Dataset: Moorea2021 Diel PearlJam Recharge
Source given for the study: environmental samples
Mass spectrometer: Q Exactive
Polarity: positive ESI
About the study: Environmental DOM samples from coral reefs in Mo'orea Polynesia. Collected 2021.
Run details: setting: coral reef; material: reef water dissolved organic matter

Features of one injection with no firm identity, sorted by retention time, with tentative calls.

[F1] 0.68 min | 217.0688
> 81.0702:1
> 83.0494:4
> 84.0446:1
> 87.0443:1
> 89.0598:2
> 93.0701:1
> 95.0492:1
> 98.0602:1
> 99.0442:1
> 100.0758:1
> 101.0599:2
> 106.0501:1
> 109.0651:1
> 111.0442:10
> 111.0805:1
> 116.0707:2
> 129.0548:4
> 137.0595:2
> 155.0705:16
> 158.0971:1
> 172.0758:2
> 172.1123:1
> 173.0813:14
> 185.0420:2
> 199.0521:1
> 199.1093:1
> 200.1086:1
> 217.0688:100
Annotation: Tentative composition C7H14NaO6+. A better scan would help confirm this.

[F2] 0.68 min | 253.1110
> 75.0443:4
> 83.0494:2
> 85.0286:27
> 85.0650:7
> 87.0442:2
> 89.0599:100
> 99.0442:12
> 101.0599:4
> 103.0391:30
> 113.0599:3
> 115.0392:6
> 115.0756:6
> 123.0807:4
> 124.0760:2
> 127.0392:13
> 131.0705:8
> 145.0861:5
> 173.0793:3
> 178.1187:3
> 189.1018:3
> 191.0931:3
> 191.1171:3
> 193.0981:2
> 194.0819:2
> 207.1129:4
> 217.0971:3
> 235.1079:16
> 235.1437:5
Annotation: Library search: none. Candidate ion formulas, none certain: C10H21O5S+ (75% of fragment height). Low-mass fragments fit 145.0861 C7H13O3+, 131.0705 C6H11O3+, 115.0756 C6H11O2+, 103.0391 C4H7O3+, 89.0599 C4H9O2+, 85.0650 C5H9O+. Commonly read as 89.0599 (polyethylene glycol unit), though other structures fit.

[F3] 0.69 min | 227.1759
> 83.0857:4
> 100.1122:100 [C6H14N+ (C6H9NO2 lost)]
> 139.0864:2
> 182.0816:2
> 209.1651:32 [C12H21N2O+ (H2O lost)]
> 210.0763:4
> 227.1754:48 [precursor]
Annotation: Tentatively 1,8-diazacyclotetradecane-2,7-dione, O=C1CCCCC(=O)NCCCCCCN1 (C12H22N2O2, [M+H]+).
Chance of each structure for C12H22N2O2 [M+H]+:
1,8-diazacyclotetradecane-2,7-dione, O=C1CCCCC(=O)NCCCCCCN1 (0.64)
none of these (0.36)

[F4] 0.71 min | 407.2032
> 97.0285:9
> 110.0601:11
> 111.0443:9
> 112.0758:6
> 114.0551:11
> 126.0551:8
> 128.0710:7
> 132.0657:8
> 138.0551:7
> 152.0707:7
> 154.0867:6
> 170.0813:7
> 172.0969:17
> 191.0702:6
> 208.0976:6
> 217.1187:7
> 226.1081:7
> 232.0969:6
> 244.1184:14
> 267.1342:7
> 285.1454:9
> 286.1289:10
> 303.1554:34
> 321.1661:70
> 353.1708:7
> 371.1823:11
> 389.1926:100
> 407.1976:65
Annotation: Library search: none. Candidate ion formulas, none certain: C17H31N2O9+ (96% of fragment height). If right, neutral C17H30N2O9, [M+H]+. Under C17H31N2O9+: peaks explained: 389.1926 C17H29N2O8+, 371.1823 C17H27N2O7+, 353.1708 C17H25N2O6+, 321.1661 C13H25N2O7+, 303.1554 C13H23N2O6+, 286.1289 C13H20NO6+, 285.1454 C13H21N2O5+, 244.1184 C11H18NO5+, 226.1081 C11H16NO4+, 217.1187 C9H17N2O4+, 208.0976 C11H14NO3+, 191.0702 C11H11O3+, 172.0969 C8H14NO3+, 170.0813 C8H12NO3+, 154.0867 C8H12NO2+, 152.0707 C8H10NO2+, 138.0551 C7H8NO2+, 132.0657 C5H10NO3+, 128.0710 C6H10NO2+, 126.0551 C6H8NO2+, 114.0551 C5H8NO2+, 112.0758 C6H10NO+, 111.0443 C6H7O2+, 110.0601 C6H8NO+, 97.0285 C5H5O2+. Neutral losses: H2O to 389.1926, 2 H2O to 371.1823.

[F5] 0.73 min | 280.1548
> 85.0289:1 [C4H5O2+ (C11H17NO2 lost)]
> 95.0493:1 [C6H7O+ (C9H15NO3 lost)]
> 98.0600:1 [C5H8NO+ (C10H14O3 lost)]
> 99.0443:1 [C5H7O2+ (C10H15NO2 lost)]
> 111.0444:1 [C6H7O2+ (C9H15NO2 lost)]
> 118.0499:1 [C4H8NO3+ (C11H14O lost)]
> 120.0809:1 [C8H10N+ (C7H12O4 lost)]
> 126.0551:1 [C6H8NO2+ (C9H14O2 lost)]
> 134.0965:1 [C9H12N+ (C6H10O4 lost)]
> 138.0555:1 [C7H8NO2+ (C8H14O2 lost)]
> 149.0236:1 [C8H5O3+ (C7H17NO lost)]
> 150.0914:1 [C9H12NO+ (C6H10O3 lost)]
> 161.0714:1
> 176.0927:1 [C7H14NO4+ (C8H8 lost)]
> 194.1020:1
> 194.1175:1 [C11H16NO2+ (C4H6O2 lost)]
> 218.1180:1 [C13H16NO2+ (C2H6O2 lost)]
> 220.0972:1 [C12H14NO3+ (C3H8O lost)]
> 220.1336:1 [C13H18NO2+ (C2H4O2 lost)]
> 234.1133:1 [C13H16NO3+ (C2H6O lost)]
> 234.1491:1 [C14H20NO2+ (CH2O2 lost)]
> 248.1116:1
> 257.0596:1
> 262.1084:2
> 262.1307:1
> 262.1506:1
> 263.1040:1
> 280.1553:100 [precursor]
Annotation: Tentative composition C15H22NO4+.

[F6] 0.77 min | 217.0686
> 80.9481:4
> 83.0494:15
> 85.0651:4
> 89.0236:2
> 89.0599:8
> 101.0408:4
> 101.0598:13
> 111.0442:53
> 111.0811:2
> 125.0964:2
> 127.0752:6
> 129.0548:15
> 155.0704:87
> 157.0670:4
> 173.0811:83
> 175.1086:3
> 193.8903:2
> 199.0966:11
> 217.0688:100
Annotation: Tentative composition C7H14NaO6+. A better scan would help confirm this.

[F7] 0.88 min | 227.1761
> 83.0858:4
> 86.0603:3
> 100.1122:100 [C6H14N+ (C6H9NO2 lost)]
> 182.0813:3
> 209.1651:32 [C12H21N2O+ (H2O lost)]
> 210.0761:5
> 227.1756:47 [precursor]
Annotation: Tentatively 1,8-diazacyclotetradecane-2,7-dione, O=C1CCCCC(=O)NCCCCCCN1 (C12H22N2O2, [M+H]+).
Chance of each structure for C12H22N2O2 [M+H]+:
1,8-diazacyclotetradecane-2,7-dione, O=C1CCCCC(=O)NCCCCCCN1 (0.64)
none of these (0.36)

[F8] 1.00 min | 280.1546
> 86.0602:2 [C4H8NO+ (C11H14O3 lost)]
> 98.0602:2 [C5H8NO+ (C10H14O3 lost)]
> 99.0441:2 [C5H7O2+ (C10H15NO2 lost)]
> 104.0709:2 [C4H10NO2+ (C11H12O2 lost)]
> 111.0443:1 [C6H7O2+ (C9H15NO2 lost)]
> 116.0706:2 [C5H10NO2+ (C10H12O2 lost)]
> 118.0499:6 [C4H8NO3+ (C11H14O lost)]
> 126.0552:3 [C6H8NO2+ (C9H14O2 lost)]
> 141.0546:2 [C7H9O3+ (C8H13NO lost)]
> 147.0557:2
> 158.0811:2 [C7H12NO3+ (C8H10O lost)]
> 161.0712:2
> 176.0917:2 [C7H14NO4+ (C8H8 lost)]
> 176.1065:1 [C11H14NO+ (C4H8O3 lost)]
> 178.0865:1 [C10H12NO2+ (C5H10O2 lost)]
> 184.0971:2 [C9H14NO3+ (C6H8O lost)]
> 194.1022:5
> 216.1019:1 [C13H14NO2+ (C2H8O2 lost)]
> 218.1174:3 [C13H16NO2+ (C2H6O2 lost)]
> 220.0975:1 [C12H14NO3+ (C3H8O lost)]
> 234.1096:3
> 244.0973:1
> 248.1128:4
> 262.0731:1
> 262.1076:4
> 262.1290:3
> 263.0896:2
> 280.1555:100 [precursor]
Annotation: Tentative composition C15H22NO4+.
